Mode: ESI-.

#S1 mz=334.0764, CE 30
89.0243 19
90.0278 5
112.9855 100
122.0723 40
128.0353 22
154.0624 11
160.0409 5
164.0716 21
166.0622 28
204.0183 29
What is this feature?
Tentative composition C10H17NNaO10-. This ion alone may not settle the call. The spectrum may be mixed. Observed at 0.7 min.
Peak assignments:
  89.0243 C3H5O3-
  112.9855 C2H2NaO4-
  128.0353 C5H6NO3-
  160.0409 C9H6NO2-
  164.0716 C9H10NO2-

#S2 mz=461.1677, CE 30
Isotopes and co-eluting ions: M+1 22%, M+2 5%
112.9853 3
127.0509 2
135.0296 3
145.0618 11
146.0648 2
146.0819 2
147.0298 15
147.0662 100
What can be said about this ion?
[M+HCOO]- of C19H28O10; a weak lead is CCC(C)(O)C(O)C(=O)OCc1ccc(OC2OC(CO)C(O)C(O)C2O)cc1 or something close to it. Observed at 0.7 min.
Peak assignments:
  147.0298 C5H7O5-
  147.0662 C6H11O4-
Possible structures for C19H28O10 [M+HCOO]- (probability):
  CCC(C)(O)C(O)C(=O)OCc1ccc(OC2OC(CO)C(O)C(O)C2O)cc1, p=0.19
  none of these, p=0.81

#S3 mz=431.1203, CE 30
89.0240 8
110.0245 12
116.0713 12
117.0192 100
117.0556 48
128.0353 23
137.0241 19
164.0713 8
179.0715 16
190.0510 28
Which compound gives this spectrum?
Tentative composition C18H23O12-. The spectrum may be mixed. Observed at 0.7 min.
Peak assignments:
  89.0240 C3H5O3-
  117.0192 C4H5O4-
  117.0556 C5H9O3-
  137.0241 C7H5O3-
  179.0715 C10H11O3-

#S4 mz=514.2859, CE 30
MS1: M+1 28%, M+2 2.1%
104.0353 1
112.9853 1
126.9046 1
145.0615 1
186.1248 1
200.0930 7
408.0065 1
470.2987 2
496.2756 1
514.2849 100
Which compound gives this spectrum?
No formula scored well. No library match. Observed at 0.7 min.

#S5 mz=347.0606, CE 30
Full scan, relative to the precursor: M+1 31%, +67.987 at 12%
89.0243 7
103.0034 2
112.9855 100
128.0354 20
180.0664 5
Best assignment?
No formula scored well. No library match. Observed at 0.7 min.

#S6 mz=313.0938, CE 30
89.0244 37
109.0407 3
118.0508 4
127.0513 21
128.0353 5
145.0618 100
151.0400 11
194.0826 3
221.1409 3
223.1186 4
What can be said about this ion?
Ion formula C14H17O8-; adduct and structure open. This ion alone may not settle the call. Much of the strong signal is not assigned to this ion. The spectrum may be mixed. Observed at 0.7 min.

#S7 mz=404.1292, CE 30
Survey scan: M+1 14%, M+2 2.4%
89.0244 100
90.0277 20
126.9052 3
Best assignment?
Tentative composition C17H23O11-. What was isolated is the M+1 isotope of that ion. Observed at 0.7 min.

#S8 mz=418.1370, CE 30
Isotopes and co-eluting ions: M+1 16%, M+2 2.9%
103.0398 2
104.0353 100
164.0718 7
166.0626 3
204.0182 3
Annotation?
No formula scored well. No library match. Observed at 0.7 min.

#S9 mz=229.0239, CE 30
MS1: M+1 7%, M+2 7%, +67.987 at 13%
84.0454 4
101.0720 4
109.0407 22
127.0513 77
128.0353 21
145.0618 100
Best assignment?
No formula scored well. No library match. Observed at 0.7 min.

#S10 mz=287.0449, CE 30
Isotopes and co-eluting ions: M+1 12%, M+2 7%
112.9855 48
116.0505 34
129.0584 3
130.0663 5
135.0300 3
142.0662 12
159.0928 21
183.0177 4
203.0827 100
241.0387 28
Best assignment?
Neutral losses: CH2O2 to 241.0387. No formula scored well. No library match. Observed at 0.7 min.

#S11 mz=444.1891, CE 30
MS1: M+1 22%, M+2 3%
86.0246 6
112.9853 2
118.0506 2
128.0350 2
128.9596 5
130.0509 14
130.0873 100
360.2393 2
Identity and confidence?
No formula scored well. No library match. Observed at 0.7 min.

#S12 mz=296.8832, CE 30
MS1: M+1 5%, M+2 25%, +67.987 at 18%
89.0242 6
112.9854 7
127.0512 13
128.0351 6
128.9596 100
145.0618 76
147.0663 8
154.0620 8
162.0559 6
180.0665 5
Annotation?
No formula scored well. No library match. Observed at 0.7 min.

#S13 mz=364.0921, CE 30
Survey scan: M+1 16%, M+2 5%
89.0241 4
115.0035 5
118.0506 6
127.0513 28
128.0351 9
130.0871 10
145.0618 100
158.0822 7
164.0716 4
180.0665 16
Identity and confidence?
Tentative formulas, best first: C12H19N3O8P- 0.63. Top candidate: [M-H]- of C12H20N3O8P. Assuming C12H19N3O8P-: fragments: 180.0665 C9H10NO3-, 164.0716 C9H10NO2-, 158.0822 C7H12NO3-, 145.0618 C5H9N2O3-, 130.0871 C6H12NO2-, 128.0351 C5H6NO3-, 127.0513 C5H7N2O2-, 118.0506 C4H8NO3-, 115.0035 C4H3O4-, 89.0241 C3H5O3-. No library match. Observed at 0.7 min.

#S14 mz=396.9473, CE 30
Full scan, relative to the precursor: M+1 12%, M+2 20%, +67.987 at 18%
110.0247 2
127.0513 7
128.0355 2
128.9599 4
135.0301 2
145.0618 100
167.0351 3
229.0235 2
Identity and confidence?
No formula scored well. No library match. Observed at 0.7 min.

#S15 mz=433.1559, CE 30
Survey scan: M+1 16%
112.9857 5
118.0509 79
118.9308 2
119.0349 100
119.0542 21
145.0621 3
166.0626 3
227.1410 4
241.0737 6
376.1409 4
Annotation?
Tentative formulas, best first: C20H25N4O5S- 0.26. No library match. Observed at 0.7 min.

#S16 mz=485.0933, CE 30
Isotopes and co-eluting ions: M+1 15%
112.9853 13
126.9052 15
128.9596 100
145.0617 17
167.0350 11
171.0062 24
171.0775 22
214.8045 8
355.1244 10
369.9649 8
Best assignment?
No formula scored well. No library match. Observed at 0.7 min.

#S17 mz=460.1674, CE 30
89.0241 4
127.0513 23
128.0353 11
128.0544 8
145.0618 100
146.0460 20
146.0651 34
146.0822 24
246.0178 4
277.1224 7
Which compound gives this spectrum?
No formula scored well. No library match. Observed at 0.7 min.

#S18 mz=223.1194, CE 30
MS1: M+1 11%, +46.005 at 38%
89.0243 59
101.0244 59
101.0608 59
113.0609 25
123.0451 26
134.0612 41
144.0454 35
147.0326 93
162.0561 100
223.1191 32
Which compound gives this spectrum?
Likely formula C9H20O6 ([M-H]-, ion C9H19O6-). Observed at 0.7 min.

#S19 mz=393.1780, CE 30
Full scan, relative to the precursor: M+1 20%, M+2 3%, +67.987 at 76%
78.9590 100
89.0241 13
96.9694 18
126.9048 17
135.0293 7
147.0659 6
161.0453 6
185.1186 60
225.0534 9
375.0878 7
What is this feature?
Tentative composition C17H29O10-. Much of the strong signal is not assigned to this ion. Observed at 0.7 min.

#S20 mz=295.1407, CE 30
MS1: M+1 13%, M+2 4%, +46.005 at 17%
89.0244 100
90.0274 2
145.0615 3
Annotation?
Tentative formulas, best first: C12H23O8- 0.67; C13H19N4O4- 0.18. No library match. Observed at 0.7 min.

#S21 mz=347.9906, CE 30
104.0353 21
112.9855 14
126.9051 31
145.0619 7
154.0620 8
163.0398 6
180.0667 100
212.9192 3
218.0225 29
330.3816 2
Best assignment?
No formula scored well. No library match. The spectrum may be mixed. Observed at 0.7 min.

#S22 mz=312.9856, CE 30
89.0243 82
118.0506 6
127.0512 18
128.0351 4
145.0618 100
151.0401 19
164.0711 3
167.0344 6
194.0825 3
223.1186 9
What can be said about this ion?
No formula scored well. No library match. The spectrum may be mixed. Observed at 0.7 min.

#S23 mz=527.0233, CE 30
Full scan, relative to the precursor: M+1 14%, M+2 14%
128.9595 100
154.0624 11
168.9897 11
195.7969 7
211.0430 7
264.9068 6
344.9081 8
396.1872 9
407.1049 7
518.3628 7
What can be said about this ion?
Reads as inorganic or metal-containing ion. A better scan would help confirm this. Observed at 0.7 min.

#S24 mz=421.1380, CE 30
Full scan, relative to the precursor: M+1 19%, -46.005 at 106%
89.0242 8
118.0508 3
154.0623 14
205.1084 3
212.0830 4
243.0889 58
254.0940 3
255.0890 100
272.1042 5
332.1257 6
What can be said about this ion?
Tentative composition C18H21N4O8-. Observed at 0.7 min.
Peak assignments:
  89.0242 C3H5O3-
  154.0623 C6H8N3O2-
  212.0830 C12H10N3O-
  243.0889 C12H11N4O2-
  255.0890 C13H11N4O2-
  272.1042 C14H14N3O3-
  332.1257 C16H18N3O5-

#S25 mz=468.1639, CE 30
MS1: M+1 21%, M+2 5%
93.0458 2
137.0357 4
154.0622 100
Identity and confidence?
Tentative formulas, best first: C20H26N3O10- 0.33. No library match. Observed at 0.7 min.

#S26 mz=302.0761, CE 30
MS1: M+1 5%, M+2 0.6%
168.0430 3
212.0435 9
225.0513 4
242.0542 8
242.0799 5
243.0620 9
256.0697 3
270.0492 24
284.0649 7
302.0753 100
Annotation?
Ion formula C16H13O6-; adduct and structure open. What was isolated is the M+1 isotope of that ion. Observed at 0.8 min.

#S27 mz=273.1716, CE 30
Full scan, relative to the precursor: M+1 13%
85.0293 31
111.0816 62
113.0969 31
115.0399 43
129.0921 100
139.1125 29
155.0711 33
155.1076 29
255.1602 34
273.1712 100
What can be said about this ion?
A weak lead: FA 14:1;O3, C14H26O5, [M-H]-. Observed at 0.8 min.
Peak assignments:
  85.0293 C4H5O2-
  111.0816 C7H11O-
  113.0969 C7H13O-
  115.0399 C5H7O3-
  129.0921 C7H13O2-
  139.1125 C9H15O-
  155.0711 C8H11O3-
  155.1076 C9H15O2-
  255.1602 C14H23O4-
  273.1712 C14H25O5- (precursor)

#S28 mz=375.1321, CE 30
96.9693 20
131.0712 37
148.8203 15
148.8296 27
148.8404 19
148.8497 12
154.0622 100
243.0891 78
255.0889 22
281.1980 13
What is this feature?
Tentative composition C17H19N4O6-. This ion alone may not settle the call. The spectrum may be mixed. Observed at 0.8 min.
Peak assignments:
  131.0712 C6H11O3-
  154.0622 C6H8N3O2-
  243.0891 C12H11N4O2-

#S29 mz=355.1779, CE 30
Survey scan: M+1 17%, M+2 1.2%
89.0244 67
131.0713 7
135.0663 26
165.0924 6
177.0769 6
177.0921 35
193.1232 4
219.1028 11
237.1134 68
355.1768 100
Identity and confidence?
Tentative formulas, best first: C18H27O7- 0.62. Top candidate: [M-H]- of C18H28O7. Assuming C18H27O7-: assigned ions: 237.1134 C13H17O4-, 219.1028 C13H15O3-, 193.1232 C12H17O2-, 177.0921 C11H13O2-, 177.0769 C7H13O5-, 165.0924 C10H13O2-, 135.0663 C5H11O4-, 131.0713 C6H11O3-, 89.0244 C3H5O3-. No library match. Observed at 0.8 min.

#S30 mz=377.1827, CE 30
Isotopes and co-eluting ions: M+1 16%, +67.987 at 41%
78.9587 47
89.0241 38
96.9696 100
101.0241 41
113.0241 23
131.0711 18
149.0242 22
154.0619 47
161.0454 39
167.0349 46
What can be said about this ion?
Likely formula C16H28O7 ([M+HCOO]-, ion C17H29O9-). Observed at 0.8 min.
Peak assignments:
  89.0241 C3H5O3-
  101.0241 C4H5O3-
  113.0241 C5H5O3-
  131.0711 C6H11O3-
  149.0242 C8H5O3-
  161.0454 C6H9O5-
  167.0349 C8H7O4-

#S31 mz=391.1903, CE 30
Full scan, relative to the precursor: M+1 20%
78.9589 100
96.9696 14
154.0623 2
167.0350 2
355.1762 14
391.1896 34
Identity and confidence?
Tentative composition C18H32O7P-. Observed at 0.8 min.
Peak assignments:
  78.9589 O3P-
  96.9696 H2O4P-
  391.1896 C18H32O7P- (precursor)

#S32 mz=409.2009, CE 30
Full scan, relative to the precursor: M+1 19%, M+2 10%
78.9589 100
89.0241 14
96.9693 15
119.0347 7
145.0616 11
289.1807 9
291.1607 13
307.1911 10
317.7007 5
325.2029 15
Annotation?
Likely formula C18H35O8P ([M-H]-, ion C18H34O8P-). Observed at 0.8 min.
Peak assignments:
  78.9589 O3P-
  89.0241 C3H5O3-
  96.9693 H2O4P-
  119.0347 C4H7O4-
  291.1607 C17H23O4-
  307.1911 C18H27O4-
  325.2029 C18H29O5-

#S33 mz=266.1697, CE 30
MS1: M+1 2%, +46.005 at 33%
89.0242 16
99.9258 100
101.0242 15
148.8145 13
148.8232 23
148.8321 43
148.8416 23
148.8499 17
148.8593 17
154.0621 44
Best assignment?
Ion formula C12H25O6-; adduct and structure open. What was isolated is the M+1 isotope of that ion. Observed at 0.8 min.

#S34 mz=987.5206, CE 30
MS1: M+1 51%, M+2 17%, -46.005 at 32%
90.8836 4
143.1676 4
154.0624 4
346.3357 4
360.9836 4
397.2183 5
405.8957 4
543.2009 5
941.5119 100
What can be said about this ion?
Tentative composition C49H79O20-. Observed at 0.8 min.
Peak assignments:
  397.2183 C28H29O2-
  941.5119 C48H77O18-

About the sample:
Organism: Helicoverpa armigera
MS platform: Thermo Fusion Tribrid Orbitrap
Material: whole larvae
Time: mid response (12-24 h)
Method: negative mode
Medium: artificial diet
Treatment: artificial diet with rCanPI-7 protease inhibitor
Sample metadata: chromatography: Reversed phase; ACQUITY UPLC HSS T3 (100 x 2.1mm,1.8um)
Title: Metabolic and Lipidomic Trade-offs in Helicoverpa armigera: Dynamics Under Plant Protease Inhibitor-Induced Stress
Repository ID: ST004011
